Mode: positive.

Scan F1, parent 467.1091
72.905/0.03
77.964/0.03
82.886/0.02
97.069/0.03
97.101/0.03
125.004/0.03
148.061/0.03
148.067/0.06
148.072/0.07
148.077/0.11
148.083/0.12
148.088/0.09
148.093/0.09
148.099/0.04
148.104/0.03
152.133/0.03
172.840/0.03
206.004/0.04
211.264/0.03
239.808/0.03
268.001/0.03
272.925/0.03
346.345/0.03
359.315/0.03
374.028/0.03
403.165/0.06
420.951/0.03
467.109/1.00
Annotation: By mass alone: 97.101 C7H13+. Formula: undetermined. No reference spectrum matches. Eluted at 16.9 min.

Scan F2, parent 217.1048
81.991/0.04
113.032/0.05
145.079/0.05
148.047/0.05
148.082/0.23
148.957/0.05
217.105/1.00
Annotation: Formula: undetermined. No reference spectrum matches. Eluted at 16.3 min.

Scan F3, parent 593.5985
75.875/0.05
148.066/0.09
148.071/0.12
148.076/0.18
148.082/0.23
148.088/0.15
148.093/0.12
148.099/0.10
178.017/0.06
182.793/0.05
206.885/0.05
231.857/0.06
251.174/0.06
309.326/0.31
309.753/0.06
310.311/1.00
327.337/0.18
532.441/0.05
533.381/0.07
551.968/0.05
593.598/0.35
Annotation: Tentatively CCCCCCCCCCCCCCCCCC(=O)NCCNC(=O)CCCCCCCCCCCCCCCCC or a related isomer (C38H76N2O2, [M+H]+). Eluted at 16.0 min.
Peaks: 309.326 = C20H41N2+; 310.311 = C20H40NO+; 327.337 = C20H43N2O+; 593.598 = precursor
Candidates for C38H76N2O2 [M+H]+, with the chance of each: CCCCCCCCCCCCCCCCCC(=O)NCCNC(=O)CCCCCCCCCCCCCCCCC (0.66); none of these (0.34)

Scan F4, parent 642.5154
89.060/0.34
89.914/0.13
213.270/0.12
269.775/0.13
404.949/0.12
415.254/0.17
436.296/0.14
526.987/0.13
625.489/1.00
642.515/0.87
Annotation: Tentative composition C33H72NO10+. This scan alone may not settle the call. Eluted at 16.0 min.
Peaks: 89.060 = C4H9O2+; 415.254 = C18H39O10+; 625.489 = C33H69O10+; 642.515 = precursor
Candidates for C33H68O10 [M+NH4]+, with the chance of each: CCCCCCCCCCCCCCCOCCOCCOCCOCCOCCOCCOCCOCCOCCO (0.12); none of these (0.88)

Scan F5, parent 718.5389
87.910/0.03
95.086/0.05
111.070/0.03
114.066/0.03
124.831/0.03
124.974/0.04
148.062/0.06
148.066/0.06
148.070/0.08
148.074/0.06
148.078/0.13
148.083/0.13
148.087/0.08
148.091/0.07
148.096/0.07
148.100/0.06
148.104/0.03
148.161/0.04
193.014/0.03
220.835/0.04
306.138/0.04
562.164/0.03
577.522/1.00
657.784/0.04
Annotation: Tentative composition C39H77NO8P+. Another ion of the same compound would help confirm this. Eluted at 19.2 min.

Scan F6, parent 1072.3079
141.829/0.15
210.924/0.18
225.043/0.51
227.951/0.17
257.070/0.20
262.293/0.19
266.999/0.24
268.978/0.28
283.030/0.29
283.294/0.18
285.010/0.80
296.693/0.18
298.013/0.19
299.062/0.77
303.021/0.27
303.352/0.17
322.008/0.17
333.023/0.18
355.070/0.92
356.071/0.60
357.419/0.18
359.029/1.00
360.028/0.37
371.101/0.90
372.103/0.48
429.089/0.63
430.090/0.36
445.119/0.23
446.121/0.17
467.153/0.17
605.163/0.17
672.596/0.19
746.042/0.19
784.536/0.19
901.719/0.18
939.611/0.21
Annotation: Reads as siloxane background ion. This scan alone may not settle the call. Eluted at 16.6 min.

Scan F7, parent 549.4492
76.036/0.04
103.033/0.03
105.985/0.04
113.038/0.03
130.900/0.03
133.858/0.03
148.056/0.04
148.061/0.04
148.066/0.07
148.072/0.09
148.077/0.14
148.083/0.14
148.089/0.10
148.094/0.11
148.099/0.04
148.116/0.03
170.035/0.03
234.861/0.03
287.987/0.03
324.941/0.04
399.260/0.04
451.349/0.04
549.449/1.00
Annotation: By mass alone: 113.038 C9H5+. Formula: undetermined. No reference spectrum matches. Eluted at 17.2 min.

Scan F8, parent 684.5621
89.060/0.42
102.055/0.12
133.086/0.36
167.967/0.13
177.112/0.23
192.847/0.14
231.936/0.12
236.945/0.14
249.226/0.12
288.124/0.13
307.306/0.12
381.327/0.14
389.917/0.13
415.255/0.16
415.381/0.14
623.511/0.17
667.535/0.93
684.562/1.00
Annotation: Tentative composition C36H78NO10+. Eluted at 17.0 min.
Peaks: 667.535 = C36H75O10+; 684.562 = precursor
Candidates for C36H74O10 [M+NH4]+, with the chance of each: CCCCCCCCCCCCCCCCCCOCCOCCOCCOCCOCCOCCOCCOCCOCCO (0.16); none of these (0.84)

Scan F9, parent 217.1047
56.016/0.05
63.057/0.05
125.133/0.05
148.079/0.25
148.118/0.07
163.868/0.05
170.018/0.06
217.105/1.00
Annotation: Formula: undetermined. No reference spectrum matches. Eluted at 17.7 min.

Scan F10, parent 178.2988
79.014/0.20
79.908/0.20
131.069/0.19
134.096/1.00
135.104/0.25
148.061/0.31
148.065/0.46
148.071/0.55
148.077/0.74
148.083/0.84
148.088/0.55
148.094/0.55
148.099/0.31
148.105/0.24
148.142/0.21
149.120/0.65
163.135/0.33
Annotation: Formula: undetermined. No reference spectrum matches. Eluted at 18.8 min.

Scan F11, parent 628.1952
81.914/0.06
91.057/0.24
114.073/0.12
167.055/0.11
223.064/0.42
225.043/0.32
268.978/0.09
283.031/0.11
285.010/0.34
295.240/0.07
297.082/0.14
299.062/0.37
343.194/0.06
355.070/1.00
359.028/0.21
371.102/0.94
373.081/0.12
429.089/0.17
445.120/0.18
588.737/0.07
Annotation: Reads as siloxane background ion. Eluted at 16.0 min.

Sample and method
Organism: Escherichia coli
Mass spectrometer: Orbitrap Fusion Lumos
Preparation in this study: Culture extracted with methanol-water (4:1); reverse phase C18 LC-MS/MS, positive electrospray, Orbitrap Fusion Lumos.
Sample: genotype: expressing Bifidobacterium bile salt hydrolase; extract: methanol-water (4:1); material: bacterial culture; method: C18 reverse phase, positive ESI, Orbitrap Fusion Lumos; strain: BL21(DE3); treatment: untreated; bile acid set: conjugated (TG)
Project: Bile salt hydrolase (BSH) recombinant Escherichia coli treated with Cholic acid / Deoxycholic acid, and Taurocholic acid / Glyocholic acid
